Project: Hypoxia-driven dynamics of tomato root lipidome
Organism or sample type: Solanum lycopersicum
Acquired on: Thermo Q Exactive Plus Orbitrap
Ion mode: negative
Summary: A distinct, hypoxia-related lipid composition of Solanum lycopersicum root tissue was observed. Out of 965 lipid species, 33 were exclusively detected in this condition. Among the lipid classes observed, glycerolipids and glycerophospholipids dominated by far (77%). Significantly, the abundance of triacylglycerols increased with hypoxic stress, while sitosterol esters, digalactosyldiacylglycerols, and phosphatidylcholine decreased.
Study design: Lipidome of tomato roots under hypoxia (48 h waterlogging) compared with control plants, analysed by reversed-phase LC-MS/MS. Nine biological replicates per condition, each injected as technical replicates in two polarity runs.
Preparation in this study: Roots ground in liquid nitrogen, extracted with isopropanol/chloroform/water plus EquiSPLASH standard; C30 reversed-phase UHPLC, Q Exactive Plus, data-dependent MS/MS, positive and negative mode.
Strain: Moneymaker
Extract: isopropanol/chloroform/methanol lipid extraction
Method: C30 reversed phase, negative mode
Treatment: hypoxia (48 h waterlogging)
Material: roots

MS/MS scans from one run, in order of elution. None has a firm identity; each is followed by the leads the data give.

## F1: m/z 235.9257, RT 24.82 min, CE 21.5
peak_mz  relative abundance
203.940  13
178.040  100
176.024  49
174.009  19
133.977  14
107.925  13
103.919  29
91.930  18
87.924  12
Likely inorganic or metal-containing ion. (p = 0.80) The spectrum may be mixed.

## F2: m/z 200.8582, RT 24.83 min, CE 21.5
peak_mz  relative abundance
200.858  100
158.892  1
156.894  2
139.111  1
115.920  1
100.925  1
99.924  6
Likely inorganic or metal-containing ion. (p = 0.80)

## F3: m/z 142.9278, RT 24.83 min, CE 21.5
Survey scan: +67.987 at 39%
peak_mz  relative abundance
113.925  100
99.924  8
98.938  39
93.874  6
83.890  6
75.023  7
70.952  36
Likely inorganic or metal-containing ion. (p = 0.80)

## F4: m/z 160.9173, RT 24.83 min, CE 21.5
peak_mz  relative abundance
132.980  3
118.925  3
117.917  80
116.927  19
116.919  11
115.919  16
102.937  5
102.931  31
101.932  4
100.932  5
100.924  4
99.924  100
Likely inorganic or metal-containing ion. (p = 0.80) The spectrum may be mixed.

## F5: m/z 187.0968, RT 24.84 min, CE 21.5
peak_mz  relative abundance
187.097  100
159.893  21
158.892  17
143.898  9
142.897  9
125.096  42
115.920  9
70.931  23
Likely inorganic or metal-containing ion. A better scan would help confirm this. (p = 0.78)

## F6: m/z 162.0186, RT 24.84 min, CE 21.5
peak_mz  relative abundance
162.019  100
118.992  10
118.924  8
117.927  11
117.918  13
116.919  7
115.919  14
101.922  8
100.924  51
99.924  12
Likely inorganic or metal-containing ion. (p = 0.80) The spectrum may be mixed.

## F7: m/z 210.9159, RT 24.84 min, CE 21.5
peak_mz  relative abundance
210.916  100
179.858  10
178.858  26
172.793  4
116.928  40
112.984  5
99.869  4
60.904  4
Likely inorganic or metal-containing ion. (p = 0.80)

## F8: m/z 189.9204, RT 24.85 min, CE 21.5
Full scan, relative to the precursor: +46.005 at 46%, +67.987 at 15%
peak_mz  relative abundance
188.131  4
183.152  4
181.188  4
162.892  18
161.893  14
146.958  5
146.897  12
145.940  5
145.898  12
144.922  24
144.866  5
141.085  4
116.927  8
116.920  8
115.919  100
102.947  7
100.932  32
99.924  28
Likely inorganic or metal-containing ion. (p = 0.80)

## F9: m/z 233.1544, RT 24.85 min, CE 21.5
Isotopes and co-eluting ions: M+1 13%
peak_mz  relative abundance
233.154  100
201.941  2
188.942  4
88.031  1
Likely inorganic or metal-containing ion. A better scan would help confirm this. (p = 0.78)

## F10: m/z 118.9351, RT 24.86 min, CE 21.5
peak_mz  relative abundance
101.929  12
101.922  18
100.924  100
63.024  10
Likely inorganic or metal-containing ion. (p = 0.80) The spectrum may be mixed.

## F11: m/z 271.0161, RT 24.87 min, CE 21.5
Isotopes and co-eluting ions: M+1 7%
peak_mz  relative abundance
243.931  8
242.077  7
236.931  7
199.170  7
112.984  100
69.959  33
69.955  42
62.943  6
Likely inorganic or metal-containing ion. (p = 0.80)

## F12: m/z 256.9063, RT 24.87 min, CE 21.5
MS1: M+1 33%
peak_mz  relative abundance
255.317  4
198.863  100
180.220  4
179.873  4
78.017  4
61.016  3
Likely inorganic or metal-containing ion. (p = 0.65)

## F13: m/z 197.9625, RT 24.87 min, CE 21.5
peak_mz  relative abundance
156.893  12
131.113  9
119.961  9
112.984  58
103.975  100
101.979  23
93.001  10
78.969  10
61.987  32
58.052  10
Likely inorganic or metal-containing ion. (p = 0.80)

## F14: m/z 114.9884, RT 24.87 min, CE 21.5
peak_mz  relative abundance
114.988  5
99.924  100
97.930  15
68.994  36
Likely inorganic or metal-containing ion. A better scan would help confirm this. (p = 0.78) The spectrum may be mixed.

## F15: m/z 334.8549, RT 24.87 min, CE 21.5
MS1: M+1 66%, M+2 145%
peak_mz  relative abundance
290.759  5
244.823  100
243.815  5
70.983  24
Likely inorganic or metal-containing ion. A better scan would help confirm this. (p = 0.78)

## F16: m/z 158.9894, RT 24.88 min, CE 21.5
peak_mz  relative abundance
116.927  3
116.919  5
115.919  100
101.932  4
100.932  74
Likely inorganic or metal-containing ion. (p = 0.80) The spectrum may be mixed.

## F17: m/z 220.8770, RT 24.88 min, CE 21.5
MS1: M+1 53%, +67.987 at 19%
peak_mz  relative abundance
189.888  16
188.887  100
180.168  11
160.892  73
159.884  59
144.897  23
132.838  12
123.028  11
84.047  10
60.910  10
Likely inorganic or metal-containing ion. (p = 0.80)

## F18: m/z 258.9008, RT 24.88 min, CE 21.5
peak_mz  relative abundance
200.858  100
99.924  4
Likely inorganic or metal-containing ion. A better scan would help confirm this. (p = 0.78)

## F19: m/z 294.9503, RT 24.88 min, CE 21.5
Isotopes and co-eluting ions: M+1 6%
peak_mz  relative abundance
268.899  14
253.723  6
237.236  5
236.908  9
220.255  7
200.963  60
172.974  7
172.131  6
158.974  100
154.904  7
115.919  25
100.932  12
Likely inorganic or metal-containing ion. (p = 0.80)

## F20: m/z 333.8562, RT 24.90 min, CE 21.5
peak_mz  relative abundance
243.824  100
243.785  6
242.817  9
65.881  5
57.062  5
Likely inorganic or metal-containing ion. (p = 0.65)

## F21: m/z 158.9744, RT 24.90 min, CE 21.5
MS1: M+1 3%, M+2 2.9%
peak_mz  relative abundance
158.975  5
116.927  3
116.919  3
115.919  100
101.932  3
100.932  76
Likely inorganic or metal-containing ion. (p = 0.80)

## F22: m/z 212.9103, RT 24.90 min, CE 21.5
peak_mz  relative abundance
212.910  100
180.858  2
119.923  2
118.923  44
Likely inorganic or metal-containing ion. (p = 0.80)

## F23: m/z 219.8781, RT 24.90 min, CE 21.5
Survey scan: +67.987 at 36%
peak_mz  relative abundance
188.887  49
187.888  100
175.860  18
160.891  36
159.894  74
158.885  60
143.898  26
Likely inorganic or metal-containing ion. (p = 0.80)

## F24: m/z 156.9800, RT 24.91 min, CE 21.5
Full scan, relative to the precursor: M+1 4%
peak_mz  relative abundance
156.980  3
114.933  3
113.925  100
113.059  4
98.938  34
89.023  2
Likely inorganic or metal-containing ion. (p = 0.80)

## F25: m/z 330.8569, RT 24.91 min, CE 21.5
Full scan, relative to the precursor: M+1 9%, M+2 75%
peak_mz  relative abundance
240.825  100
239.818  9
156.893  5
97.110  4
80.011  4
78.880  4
Likely inorganic or metal-containing ion. A better scan would help confirm this. (p = 0.78)
